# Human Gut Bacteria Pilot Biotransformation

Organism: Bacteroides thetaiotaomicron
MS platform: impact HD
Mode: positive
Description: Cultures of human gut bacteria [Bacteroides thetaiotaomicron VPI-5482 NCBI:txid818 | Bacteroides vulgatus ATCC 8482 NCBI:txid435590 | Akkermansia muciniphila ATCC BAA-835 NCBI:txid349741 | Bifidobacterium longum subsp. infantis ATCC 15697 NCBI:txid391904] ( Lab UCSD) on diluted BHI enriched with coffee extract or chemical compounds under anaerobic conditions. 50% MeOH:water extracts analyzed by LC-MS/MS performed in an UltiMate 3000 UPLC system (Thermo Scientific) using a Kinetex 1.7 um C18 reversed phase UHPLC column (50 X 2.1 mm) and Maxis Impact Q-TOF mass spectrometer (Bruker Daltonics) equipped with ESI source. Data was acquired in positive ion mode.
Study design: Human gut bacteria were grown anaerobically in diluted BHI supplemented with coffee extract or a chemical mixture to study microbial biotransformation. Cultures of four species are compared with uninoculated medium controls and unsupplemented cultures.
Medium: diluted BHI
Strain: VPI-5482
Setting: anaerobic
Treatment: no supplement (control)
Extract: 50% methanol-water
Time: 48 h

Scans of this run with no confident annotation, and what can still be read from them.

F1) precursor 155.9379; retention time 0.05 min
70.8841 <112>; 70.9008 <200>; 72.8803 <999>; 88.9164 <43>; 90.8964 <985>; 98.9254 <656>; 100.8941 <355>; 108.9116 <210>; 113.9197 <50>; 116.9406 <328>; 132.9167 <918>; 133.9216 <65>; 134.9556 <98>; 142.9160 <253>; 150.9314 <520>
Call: Likely inorganic or metal-containing ion. Confidence 0.80.

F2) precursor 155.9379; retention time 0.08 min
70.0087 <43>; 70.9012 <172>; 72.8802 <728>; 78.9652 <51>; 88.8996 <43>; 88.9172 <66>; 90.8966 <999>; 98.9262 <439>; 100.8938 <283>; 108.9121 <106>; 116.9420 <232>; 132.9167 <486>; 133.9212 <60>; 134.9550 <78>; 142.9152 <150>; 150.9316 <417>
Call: Likely inorganic or metal-containing ion. Confidence 0.80.

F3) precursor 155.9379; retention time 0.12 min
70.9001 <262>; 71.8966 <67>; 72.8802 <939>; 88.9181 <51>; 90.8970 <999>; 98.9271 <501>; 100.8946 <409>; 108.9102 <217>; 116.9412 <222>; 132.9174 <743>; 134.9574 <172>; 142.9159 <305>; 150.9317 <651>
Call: Likely inorganic or metal-containing ion. Confidence 0.80.

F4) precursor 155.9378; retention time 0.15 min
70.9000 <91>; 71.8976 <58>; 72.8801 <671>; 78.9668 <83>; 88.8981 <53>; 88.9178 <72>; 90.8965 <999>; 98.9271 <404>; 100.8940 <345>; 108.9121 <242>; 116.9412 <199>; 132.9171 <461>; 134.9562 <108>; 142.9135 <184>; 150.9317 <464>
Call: Likely inorganic or metal-containing ion. Confidence 0.80.

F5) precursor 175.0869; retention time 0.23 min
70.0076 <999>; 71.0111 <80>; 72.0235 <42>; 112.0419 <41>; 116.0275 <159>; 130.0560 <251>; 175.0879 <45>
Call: Likely inorganic or metal-containing ion. This scan alone may not settle the call. Confidence 0.73.

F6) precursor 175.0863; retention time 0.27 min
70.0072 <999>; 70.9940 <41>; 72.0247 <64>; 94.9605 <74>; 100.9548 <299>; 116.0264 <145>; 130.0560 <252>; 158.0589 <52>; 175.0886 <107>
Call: Likely inorganic or metal-containing ion. This scan alone may not settle the call. Confidence 0.52.

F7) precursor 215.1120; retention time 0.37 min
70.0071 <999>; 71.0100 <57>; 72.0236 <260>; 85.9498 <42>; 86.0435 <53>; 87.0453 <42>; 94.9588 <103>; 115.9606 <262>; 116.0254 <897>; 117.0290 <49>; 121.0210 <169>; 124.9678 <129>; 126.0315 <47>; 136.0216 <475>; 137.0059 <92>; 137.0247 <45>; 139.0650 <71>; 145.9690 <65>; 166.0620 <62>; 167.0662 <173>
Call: Likely inorganic or metal-containing ion. This scan alone may not settle the call. Confidence 0.78.

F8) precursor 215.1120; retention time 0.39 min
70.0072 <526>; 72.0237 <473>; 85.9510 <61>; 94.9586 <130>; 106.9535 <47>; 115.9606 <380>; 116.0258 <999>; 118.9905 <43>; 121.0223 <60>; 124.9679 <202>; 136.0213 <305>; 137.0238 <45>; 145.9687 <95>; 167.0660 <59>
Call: Likely inorganic or metal-containing ion. This scan alone may not settle the call. Confidence 0.78.

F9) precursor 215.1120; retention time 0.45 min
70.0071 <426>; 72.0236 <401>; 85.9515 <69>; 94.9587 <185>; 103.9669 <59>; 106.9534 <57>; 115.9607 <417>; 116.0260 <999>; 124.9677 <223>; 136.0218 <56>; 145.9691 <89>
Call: Likely inorganic or metal-containing ion. This scan alone may not settle the call. Confidence 0.78.

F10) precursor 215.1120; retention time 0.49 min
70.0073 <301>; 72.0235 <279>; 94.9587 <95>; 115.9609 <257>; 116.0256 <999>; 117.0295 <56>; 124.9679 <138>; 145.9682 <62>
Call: Likely inorganic or metal-containing ion. This scan alone may not settle the call. Confidence 0.78.

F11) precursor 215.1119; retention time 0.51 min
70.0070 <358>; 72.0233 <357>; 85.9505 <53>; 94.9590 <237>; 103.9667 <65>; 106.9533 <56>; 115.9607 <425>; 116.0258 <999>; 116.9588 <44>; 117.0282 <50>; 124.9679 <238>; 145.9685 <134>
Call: Likely inorganic or metal-containing ion. This scan alone may not settle the call. Confidence 0.75.

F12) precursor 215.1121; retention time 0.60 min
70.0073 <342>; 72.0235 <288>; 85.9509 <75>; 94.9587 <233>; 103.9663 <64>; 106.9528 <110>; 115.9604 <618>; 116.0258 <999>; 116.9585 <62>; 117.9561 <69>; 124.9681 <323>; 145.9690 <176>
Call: Likely inorganic or metal-containing ion. This scan alone may not settle the call. Confidence 0.78.

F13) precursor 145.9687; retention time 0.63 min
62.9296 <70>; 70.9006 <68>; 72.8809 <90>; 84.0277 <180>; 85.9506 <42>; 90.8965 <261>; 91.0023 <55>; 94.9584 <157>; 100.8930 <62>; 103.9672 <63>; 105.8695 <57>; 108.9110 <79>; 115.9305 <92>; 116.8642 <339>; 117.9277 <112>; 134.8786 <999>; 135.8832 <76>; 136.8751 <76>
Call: Likely inorganic or metal-containing ion. Confidence 0.80.

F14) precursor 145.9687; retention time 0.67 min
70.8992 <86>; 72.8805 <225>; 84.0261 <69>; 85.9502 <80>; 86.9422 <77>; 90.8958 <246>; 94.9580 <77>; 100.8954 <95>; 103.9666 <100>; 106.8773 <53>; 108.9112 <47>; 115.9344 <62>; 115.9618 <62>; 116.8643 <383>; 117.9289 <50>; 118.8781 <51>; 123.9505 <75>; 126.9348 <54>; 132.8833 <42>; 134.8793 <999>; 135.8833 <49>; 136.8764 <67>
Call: Likely inorganic or metal-containing ion. Confidence 0.80.

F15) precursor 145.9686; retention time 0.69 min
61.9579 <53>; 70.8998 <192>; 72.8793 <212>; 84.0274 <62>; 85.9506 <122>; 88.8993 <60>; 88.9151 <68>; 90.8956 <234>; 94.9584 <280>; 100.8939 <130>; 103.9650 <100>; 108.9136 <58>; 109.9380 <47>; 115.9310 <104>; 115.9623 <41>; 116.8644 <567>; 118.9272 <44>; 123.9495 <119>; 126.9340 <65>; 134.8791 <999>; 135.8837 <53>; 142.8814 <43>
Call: Likely inorganic or metal-containing ion. Confidence 0.80.

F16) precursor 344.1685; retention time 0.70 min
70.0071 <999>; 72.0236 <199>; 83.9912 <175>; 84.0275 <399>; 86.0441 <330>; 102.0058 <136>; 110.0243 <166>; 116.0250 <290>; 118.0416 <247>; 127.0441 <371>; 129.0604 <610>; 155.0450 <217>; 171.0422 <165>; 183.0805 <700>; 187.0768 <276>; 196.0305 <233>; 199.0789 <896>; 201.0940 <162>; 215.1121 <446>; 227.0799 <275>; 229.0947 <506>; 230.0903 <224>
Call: No formula scored well. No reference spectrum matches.

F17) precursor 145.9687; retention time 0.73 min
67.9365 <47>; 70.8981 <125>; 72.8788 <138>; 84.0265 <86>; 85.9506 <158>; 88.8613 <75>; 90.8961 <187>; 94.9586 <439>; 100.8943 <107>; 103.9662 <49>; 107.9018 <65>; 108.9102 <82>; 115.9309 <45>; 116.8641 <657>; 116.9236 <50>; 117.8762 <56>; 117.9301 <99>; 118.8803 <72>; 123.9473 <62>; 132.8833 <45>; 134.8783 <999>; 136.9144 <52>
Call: Likely inorganic or metal-containing ion. Confidence 0.80.

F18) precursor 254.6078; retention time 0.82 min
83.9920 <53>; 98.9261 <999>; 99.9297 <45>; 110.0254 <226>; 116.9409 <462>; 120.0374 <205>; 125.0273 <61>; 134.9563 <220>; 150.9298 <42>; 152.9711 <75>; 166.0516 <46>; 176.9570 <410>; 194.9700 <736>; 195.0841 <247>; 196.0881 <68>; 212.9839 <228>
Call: Likely inorganic or metal-containing ion. This scan alone may not settle the call. Confidence 0.78.

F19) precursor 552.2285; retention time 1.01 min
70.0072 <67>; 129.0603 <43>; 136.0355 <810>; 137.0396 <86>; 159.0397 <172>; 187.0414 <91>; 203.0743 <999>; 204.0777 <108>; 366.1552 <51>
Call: No formula scored well. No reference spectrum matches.

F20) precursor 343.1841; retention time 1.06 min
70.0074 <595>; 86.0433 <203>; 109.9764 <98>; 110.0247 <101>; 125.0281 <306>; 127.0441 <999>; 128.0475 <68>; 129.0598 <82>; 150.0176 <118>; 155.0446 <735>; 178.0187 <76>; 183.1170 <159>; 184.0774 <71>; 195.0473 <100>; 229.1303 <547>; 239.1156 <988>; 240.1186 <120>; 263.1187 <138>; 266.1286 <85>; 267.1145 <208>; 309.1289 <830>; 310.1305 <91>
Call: No formula scored well. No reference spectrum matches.

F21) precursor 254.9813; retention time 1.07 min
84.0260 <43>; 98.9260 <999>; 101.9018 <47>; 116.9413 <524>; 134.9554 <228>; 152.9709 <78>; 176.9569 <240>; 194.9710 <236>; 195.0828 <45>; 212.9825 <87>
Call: Likely inorganic or metal-containing ion. Confidence 0.80.

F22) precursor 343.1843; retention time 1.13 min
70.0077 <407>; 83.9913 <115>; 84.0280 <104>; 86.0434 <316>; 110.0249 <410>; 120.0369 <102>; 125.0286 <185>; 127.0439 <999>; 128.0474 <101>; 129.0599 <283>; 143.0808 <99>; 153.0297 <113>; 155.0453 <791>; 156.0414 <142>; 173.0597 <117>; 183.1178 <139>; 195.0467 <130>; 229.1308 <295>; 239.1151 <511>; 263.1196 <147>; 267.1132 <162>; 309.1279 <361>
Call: No formula scored well. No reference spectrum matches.
